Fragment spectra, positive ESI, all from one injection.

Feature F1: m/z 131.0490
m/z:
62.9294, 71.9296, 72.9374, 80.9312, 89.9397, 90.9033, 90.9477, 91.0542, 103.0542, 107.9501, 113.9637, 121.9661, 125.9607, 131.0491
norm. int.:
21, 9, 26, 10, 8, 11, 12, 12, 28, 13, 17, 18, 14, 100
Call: Best ion formula, uncertain: C9H7O+. RT 3.8 min.

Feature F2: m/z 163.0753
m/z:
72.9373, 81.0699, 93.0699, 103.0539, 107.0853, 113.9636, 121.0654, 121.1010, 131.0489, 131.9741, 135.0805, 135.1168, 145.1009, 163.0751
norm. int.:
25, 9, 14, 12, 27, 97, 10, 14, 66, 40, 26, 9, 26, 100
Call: Ion formula C10H11O2+; adduct and structure open. RT 3.9 min.

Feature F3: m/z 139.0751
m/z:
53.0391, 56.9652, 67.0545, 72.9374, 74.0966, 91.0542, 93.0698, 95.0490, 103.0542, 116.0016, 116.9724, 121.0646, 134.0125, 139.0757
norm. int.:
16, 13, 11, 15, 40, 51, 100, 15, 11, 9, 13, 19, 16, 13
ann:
C4H5+ loss of C4H6O2, -, C5H7+ loss of C3H4O2, -, -, C7H7+ loss of CH4O2, C7H9+ loss of CH2O2, C6H7O+ loss of C2H4O, C8H7+ loss of 2 H2O, -, -, C8H9O+ loss of H2O, -, C8H11O2+ precursor
Call: C8H11O2+; most likely C8H10O2 as [M+H]+. No structure assigned. RT 3.9 min.

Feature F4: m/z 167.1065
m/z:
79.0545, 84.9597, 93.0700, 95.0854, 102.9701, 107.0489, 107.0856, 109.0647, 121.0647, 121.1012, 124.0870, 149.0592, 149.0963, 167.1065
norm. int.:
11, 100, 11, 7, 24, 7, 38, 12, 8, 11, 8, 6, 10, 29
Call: C10H15O2+; most likely C10H14O2 as [M+H]+. No structure assigned. RT 4.1 min.

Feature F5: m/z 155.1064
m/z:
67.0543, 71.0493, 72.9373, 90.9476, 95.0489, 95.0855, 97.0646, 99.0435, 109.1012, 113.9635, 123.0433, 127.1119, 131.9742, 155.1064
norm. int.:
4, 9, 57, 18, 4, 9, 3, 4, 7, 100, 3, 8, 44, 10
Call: C9H15O2+; most likely C9H14O2 as [M+H]+. No structure assigned. Much of the strong signal is not assigned to this ion. RT 4.0 min.

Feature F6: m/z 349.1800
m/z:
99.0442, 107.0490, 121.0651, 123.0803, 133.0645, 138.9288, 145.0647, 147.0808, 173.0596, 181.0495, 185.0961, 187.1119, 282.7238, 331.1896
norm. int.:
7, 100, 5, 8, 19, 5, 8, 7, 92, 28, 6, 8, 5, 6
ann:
C5H7O2+, C7H7O+, C8H9O+, C8H11O+, C9H9O+, -, C10H9O+, C10H11O+, C11H9O2+, -, C13H13O+, C13H15O+, -, -
Call: Best ion formula, uncertain: C23H25O3+. RT 3.8 min.

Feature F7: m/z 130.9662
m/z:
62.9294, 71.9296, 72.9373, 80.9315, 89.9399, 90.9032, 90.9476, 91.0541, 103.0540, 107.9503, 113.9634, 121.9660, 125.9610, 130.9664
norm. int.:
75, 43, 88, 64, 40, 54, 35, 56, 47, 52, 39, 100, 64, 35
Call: Reads as inorganic or metal-containing ion. RT 3.9 min.

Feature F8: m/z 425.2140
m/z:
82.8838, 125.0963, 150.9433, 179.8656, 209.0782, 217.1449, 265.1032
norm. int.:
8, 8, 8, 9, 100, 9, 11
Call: By mass alone: 125.0963 C8H13O+. RT 4.1 min.

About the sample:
Source: Homo sapiens
Mass spectrometer: Q Exactive
This injection: time: visit 2; method: C18 reverse phase, positive mode, Q Exactive; material: stool; treatment: sleep restriction/sleep loss; extract: ethanol-water (9:1)
Dataset: ONR Primary - Stool
Repository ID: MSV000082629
